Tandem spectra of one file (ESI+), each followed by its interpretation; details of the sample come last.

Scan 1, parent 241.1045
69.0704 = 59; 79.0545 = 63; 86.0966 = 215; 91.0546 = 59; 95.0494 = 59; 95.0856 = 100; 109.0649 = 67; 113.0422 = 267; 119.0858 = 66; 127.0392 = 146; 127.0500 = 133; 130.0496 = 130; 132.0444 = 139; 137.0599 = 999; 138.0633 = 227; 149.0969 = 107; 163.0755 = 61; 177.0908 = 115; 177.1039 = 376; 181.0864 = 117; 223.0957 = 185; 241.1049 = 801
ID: By mass alone: 95.0856 C7H11+, 91.0546 C7H7+, 86.0966 C5H12N+, 79.0545 C6H7+, 69.0704 C5H9+. Eluted at 1.2 min.

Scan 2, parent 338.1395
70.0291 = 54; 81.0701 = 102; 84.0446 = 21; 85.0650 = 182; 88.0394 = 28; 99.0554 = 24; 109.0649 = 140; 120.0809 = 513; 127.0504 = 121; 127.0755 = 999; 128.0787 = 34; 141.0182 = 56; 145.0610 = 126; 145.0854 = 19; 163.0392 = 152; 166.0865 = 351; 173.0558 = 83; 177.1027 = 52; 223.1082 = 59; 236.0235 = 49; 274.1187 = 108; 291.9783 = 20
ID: By mass alone: 173.0558 C6H9N2O4+, 145.0610 C5H9N2O3+, 127.0504 C5H7N2O2+, 120.0809 C8H10N+, 109.0649 C7H9O+, 85.0650 C5H9O+, 81.0701 C6H9+, 70.0291 C3H4NO+. Eluted at 1.4 min.

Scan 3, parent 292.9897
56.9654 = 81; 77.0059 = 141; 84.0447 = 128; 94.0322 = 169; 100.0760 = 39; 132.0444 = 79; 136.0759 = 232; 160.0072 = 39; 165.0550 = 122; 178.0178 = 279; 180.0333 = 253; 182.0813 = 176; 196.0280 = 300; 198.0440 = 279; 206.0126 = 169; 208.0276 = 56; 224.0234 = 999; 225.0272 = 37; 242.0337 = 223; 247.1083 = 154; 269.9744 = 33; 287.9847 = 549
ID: Probably not a sample metabolite as such: calcium adduct ion, CaC10H9N2O4S+. Estimated probability 0.65. Eluted at 1.3 min.

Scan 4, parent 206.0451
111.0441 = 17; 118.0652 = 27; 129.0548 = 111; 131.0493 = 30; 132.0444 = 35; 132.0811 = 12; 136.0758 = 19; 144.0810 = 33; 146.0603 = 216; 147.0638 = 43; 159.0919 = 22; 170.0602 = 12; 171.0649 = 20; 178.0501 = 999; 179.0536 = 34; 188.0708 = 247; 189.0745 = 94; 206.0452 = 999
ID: Likely xanthurenic acid, O=C(O)c1cc(O)c2cccc(O)c2n1 (C10H7NO4, [M+H]+). Estimated probability 0.75. Eluted at 1.3 min.
Fragment ions: 178.0501 = C9H8NO3+ (CO lost); 206.0452 = precursor
Ranked candidates for C10H7NO4 [M+H]+: xanthurenic acid, O=C(O)c1cc(O)c2cccc(O)c2n1 (75%); not listed (25%)

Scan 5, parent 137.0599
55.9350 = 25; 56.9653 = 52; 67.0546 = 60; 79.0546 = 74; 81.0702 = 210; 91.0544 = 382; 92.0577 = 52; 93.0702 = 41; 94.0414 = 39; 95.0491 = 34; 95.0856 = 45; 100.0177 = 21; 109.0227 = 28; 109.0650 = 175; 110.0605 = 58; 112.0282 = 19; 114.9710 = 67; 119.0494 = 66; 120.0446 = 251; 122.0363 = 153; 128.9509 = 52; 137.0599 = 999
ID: C8H9O2+; most likely C8H8O2 as [M+H]+. No structure assigned. Estimated probability 0.79. Eluted at 1.3 min.
Fragment ions: 67.0546 = C5H7+ (C3H2O2 lost); 79.0546 = C6H7+ (C2H2O2 lost); 81.0702 = C6H9+ (C2O2 lost); 91.0544 = C7H7+ (CH2O2 lost); 93.0702 = C7H9+ (CO2 lost); 94.0414 = C6H6O+•; 95.0491 = C6H7O+ (C2H2O lost); 109.0650 = C7H9O+ (CO lost); 119.0494 = C8H7O+ (H2O lost); 122.0363 = C7H6O2+•; 137.0599 = precursor
Ranked candidates for C8H8O2 [M+H]+: 4-ethylcyclohexa-3,5-diene-1,2-dione, CCC1=CC(=O)C(=O)C=C1 (5%); 3-ethylcyclohexa-3,5-diene-1,2-dione, CCC1=CC=CC(=O)C1=O (5%); 2,6-Dimethylbenzoquinone, CC1=CC(=O)C=C(C)C1=O (4%); not listed (86%)

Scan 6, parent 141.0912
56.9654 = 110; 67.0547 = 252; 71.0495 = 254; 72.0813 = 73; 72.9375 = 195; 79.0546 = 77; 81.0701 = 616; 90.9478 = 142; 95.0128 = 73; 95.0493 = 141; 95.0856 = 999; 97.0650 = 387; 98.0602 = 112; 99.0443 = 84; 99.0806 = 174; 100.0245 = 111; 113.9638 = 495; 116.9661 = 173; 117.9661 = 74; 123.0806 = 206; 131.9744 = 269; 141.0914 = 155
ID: C8H13O2+; most likely C8H12O2 as [M+H]+. No structure assigned. Estimated probability 0.73. Eluted at 1.3 min.
Fragment ions: 67.0547 = C5H7+ (C3H6O2 lost); 71.0495 = C4H7O+ (C4H6O lost); 79.0546 = C6H7+ (C2H6O2 lost); 81.0701 = C6H9+ (C2H4O2 lost); 95.0493 = C6H7O+ (C2H6O lost); 95.0856 = C7H11+ (CH2O2 lost); 97.0650 = C6H9O+ (C2H4O lost); 99.0443 = C5H7O2+ (C3H6 lost); 99.0806 = C6H11O+ (C2H2O lost); 123.0806 = C8H11O+ (H2O lost); 141.0914 = precursor

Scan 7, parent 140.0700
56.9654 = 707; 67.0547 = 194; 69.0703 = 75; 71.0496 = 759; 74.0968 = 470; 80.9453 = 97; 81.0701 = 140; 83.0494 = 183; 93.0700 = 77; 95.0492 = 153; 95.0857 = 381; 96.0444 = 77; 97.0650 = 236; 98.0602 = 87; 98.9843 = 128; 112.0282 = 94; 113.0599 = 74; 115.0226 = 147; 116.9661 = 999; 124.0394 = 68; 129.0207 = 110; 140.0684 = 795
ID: Neutral losses: HNCO to 97.0650, CH3NO to 95.0492. By mass alone: 113.0599 C6H9O2+, 98.0602 C5H8NO+, 97.0650 C6H9O+, 93.0700 C7H9+, 83.0494 C5H7O+, 81.0701 C6H9+, 74.0968 C4H12N+, 71.0496 C4H7O+, 69.0703 C5H9+, 67.0547 C5H7+. Eluted at 1.2 min.

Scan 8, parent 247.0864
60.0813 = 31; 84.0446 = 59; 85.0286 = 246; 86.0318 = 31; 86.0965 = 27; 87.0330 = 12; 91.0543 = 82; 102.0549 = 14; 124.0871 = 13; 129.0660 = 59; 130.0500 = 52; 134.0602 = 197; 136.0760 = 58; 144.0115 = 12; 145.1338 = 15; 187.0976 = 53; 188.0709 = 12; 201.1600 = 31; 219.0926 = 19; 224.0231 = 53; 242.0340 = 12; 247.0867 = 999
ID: Composition C16H11N2O+; not identified further. Another ion of the same compound would help confirm this. Eluted at 1.3 min.

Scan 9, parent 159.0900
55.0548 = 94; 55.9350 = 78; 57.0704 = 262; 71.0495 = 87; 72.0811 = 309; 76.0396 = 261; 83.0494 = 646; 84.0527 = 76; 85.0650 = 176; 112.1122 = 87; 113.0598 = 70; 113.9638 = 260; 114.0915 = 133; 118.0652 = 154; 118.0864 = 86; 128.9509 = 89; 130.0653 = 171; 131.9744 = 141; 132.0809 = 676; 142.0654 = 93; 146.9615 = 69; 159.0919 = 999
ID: C10H11N2+; most likely C10H10N2 as [M+H]+. No structure assigned. Eluted at 1.2 min.

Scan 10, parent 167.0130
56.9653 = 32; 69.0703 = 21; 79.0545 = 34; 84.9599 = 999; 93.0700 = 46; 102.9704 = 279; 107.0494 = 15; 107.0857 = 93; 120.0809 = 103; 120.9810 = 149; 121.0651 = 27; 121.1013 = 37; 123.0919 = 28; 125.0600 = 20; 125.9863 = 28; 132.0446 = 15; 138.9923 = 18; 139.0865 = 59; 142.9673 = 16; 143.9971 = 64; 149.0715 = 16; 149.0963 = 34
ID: Reads as inorganic or metal-containing ion. Estimated probability 0.80. Eluted at 1.3 min.

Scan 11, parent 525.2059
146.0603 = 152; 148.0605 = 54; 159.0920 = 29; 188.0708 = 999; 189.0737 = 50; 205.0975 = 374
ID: Candidate ion formulas, none certain: C28H33N2O6S+ 0.19. Eluted at 1.2 min.

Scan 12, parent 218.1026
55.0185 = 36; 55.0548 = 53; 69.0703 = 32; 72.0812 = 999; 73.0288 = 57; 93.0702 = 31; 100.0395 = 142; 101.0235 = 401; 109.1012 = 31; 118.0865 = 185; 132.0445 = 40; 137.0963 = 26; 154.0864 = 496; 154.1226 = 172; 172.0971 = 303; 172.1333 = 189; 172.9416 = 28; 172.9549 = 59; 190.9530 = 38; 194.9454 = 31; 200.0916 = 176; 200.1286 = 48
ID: Likely 2-(3-carboxypropanoylamino)-3-methylbutanoic acid, CC(C)C(NC(=O)CCC(=O)O)C(=O)O (C9H15NO5, [M+H]+). Estimated probability 0.71. Eluted at 1.3 min.
Fragment ions: 55.0548 = C4H7+; 72.0812 = C4H10N+ valine immonium; 73.0288 = C3H5O2+; 100.0395 = C4H6NO2+; 101.0235 = C4H5O3+ (*C(=O)CCC(=O)O); 118.0865 = C5H12NO2+ (*NC(C(=O)O)C(C)C); 132.0445 = C8H6NO+ (CH10O4 lost); 154.0864 = C8H12NO2+ (CH2O2 + H2O lost); 172.0971 = C8H14NO3+ (CH2O2 lost); 200.0916 = C9H14NO4+ (H2O lost)
Ranked candidates for C9H15NO5 [M+H]+: 2-(3-carboxypropanoylamino)-3-methylbutanoic acid, CC(C)C(NC(=O)CCC(=O)O)C(=O)O (71%); not listed (29%)

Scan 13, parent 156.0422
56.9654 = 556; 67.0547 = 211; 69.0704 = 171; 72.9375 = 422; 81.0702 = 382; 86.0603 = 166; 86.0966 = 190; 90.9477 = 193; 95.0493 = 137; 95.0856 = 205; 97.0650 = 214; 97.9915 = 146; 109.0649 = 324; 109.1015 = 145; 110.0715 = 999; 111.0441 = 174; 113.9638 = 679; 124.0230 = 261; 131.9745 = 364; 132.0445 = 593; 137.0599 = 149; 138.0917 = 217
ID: Composition C8H7NNaO+; not identified further. Another ion of the same compound would help confirm this. Some main peaks are unassigned, so the spectrum may be mixed. Eluted at 1.3 min.

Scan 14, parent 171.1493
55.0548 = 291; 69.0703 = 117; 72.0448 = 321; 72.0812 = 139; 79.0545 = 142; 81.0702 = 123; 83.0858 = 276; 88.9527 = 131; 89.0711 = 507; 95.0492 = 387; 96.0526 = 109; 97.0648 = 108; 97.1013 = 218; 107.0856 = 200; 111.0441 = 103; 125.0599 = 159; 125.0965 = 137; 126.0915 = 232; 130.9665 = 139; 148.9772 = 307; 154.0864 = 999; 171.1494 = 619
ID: C9H19N2O+; most likely C9H18N2O as [M+H]+. No structure assigned. A better scan would help confirm this. Estimated probability 0.77. Eluted at 1.4 min.
Fragment ions: 55.0548 = C4H7+; 69.0703 = C5H9+; 72.0448 = C3H6NO+ (C6H13N lost); 72.0812 = C4H10N+ (C5H9NO lost); 79.0545 = C6H7+ (C3H12N2O lost); 81.0702 = C6H9+ (C3H10N2O lost); 83.0858 = C6H11+ (C3H8N2O lost); 89.0711 = C3H9N2O+ (C6H10 lost); 97.0648 = C6H9O+ (C3H10N2 lost); 97.1013 = C7H13+ (C2H6N2O lost); 107.0856 = C8H11+ (CH8N2O lost); 125.0965 = C8H13O+ (CH6N2 lost); 126.0915 = C7H12NO+ (C2H7N lost); 171.1494 = precursor

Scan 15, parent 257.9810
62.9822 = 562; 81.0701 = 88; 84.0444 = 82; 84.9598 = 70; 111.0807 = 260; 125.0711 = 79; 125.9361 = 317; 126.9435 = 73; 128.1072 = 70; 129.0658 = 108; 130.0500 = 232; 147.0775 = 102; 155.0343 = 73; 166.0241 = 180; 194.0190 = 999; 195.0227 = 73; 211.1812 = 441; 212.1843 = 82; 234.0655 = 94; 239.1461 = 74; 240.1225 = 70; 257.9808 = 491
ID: By mass alone: 166.0241 C6H4N3O3+. Eluted at 1.3 min.

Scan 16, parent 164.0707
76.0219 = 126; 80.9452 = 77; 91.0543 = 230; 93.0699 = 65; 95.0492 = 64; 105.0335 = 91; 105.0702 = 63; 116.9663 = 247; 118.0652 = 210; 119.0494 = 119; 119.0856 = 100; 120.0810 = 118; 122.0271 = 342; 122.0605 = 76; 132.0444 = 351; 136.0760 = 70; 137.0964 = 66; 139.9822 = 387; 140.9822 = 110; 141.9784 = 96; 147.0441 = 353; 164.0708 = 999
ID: Composition C9H10NO2+; not identified further. Estimated probability 0.99. Eluted at 1.2 min.
Fragment ions: 91.0543 = C7H7+ (C2H3NO2 lost); 93.0699 = C7H9+ (C2HNO2 lost); 95.0492 = C6H7O+ (C3H3NO lost); 105.0335 = C7H5O+ (C2H5NO lost); 105.0702 = C8H9+ (CHNO2 lost); 118.0652 = C8H8N+ (CH2O2 lost); 119.0494 = C8H7O+ (CH3NO lost); 120.0810 = C8H10N+ (CO2 lost); 122.0605 = C7H8NO+ (C2H2O lost); 132.0444 = C8H6NO+ (CH4O lost); 136.0760 = C8H10NO+ (CO lost); 147.0441 = C9H7O2+ (NH3 lost); 164.0708 = precursor

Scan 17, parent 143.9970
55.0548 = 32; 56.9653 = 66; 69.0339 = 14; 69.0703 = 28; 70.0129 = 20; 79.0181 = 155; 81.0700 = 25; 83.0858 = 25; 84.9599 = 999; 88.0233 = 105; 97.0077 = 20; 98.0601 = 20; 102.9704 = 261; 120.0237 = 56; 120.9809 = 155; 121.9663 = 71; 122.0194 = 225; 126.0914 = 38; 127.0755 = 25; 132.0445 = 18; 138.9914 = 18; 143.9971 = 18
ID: Reads as inorganic or metal-containing ion. Estimated probability 0.80. Eluted at 1.4 min.

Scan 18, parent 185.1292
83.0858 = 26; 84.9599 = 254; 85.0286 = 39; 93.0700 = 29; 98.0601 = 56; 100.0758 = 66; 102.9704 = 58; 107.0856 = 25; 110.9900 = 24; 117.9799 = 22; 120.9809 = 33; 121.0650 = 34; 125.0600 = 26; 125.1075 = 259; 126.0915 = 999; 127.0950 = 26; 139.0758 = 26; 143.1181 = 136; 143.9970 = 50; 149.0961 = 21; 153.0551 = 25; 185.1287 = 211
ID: C9H17N2O2+; most likely C9H16N2O2 as [M+H]+. No structure assigned. Estimated probability 0.79. Eluted at 1.3 min.
Fragment ions: 98.0601 = C5H8NO+ (C4H9NO lost); 100.0758 = C5H10NO+ (C4H7NO lost); 125.1075 = C7H13N2+ (C2H4O2 lost); 126.0915 = C7H12NO+ (C2H5NO lost); 143.1181 = C7H15N2O+ (C2H2O lost); 185.1287 = precursor
Ranked candidates for C9H16N2O2 [M+H]+: N-[3-(2-oxopyrrolidin-1-yl)propyl]acetamide, CC(=O)NCCCN1CCCC1=O (35%); not listed (65%)

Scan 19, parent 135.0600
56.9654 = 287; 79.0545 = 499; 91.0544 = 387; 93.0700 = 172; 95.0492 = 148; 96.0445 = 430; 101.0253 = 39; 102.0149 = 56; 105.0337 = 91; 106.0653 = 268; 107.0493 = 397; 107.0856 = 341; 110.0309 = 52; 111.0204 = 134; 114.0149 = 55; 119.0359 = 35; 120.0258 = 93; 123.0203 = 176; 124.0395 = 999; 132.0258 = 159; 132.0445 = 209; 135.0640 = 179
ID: No annotation. Eluted at 1.1 min.

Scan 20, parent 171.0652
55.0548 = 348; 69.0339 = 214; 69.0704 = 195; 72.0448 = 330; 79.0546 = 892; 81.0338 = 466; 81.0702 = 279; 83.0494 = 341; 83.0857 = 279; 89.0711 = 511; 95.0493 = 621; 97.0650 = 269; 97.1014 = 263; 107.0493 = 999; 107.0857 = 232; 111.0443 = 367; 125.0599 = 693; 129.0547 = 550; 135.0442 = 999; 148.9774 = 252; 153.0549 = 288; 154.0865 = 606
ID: [M+H]+ of C8H10O4; best candidate, uncertain: 3,4-dihydroxyphenylglycol, OCC(O)c1ccc(O)c(O)c1. Estimated probability 0.61. Eluted at 1.3 min.
Fragment ions: 55.0548 = C4H7+; 69.0339 = C4H5O+; 69.0704 = C5H9+; 79.0546 = C6H7+ (C2H4O4 lost); 81.0338 = C5H5O+ (C3H6O3 lost); 81.0702 = C6H9+ (C2H2O4 lost); 83.0494 = C5H7O+ (C3H4O3 lost); 83.0857 = C6H11+ (C2O4 lost); 95.0493 = C6H7O+ (C2H4O3 lost); 97.0650 = C6H9O+ (C2H2O3 lost); 107.0493 = C7H7O+ (CH2O2 + H2O lost); 111.0443 = C6H7O2+ (C2H4O2 lost); 125.0599 = C7H9O2+ (CH2O2 lost); 129.0547 = C6H9O3+ (C2H2O lost); 135.0442 = C8H7O2+ (2 H2O lost); 153.0549 = C8H9O3+ (H2O lost)
Ranked candidates for C8H10O4 [M+H]+: 3,4-dihydroxyphenylglycol, OCC(O)c1ccc(O)c(O)c1 (61%); 1,6-Dihydroxy-4-methylcyclohexa-2,4-diene-1-carboxylic acid, CC1=CC(O)C(O)(C(=O)O)C=C1 (8%); 1,6-dihydroxy-2-methylcyclohexa-2,4-dienecarboxylic acid, CC1=CC=CC(O)C1(O)C(=O)O (4%); not listed (27%)

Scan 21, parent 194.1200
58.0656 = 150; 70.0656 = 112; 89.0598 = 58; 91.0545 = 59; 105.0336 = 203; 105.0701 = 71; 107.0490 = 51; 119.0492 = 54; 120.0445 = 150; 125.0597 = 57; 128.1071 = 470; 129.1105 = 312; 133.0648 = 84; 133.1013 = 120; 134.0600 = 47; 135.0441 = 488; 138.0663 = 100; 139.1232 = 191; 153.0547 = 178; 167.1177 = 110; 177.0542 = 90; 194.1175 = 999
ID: By mass alone: 89.0598 C4H9O2+, 58.0656 C3H8N+. Eluted at 1.4 min.

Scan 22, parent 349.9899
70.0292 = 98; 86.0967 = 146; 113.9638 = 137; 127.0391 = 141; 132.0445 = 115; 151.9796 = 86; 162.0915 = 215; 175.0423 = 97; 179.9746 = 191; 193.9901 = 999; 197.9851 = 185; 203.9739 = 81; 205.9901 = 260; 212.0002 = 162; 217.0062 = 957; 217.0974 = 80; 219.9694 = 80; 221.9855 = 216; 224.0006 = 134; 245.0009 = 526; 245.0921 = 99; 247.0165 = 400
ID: Candidate ion formulas, none certain: C13H8N3O5S2+ 0.50. The first would be C13H7N3O5S2 as [M+H]+. Assuming C13H8N3O5S2+: fragment formulas: 247.0165 C11H7N2O3S+, 224.0006 C9H6NO4S+, 197.9851 C7H4NO4S+, 113.9638 C3NO2S+. Eluted at 1.4 min.

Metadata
Organism or sample type: Homo sapiens
Instrument: Q Exactive
Study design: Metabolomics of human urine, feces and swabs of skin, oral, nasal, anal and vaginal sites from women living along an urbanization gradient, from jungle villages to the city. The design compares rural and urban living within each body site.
Extract: methanol
Method: C18 positive ESI, Q Exactive
Material: urine
Clinical group: healthy
Title: Amerindians UrbanizationGradient
MassIVE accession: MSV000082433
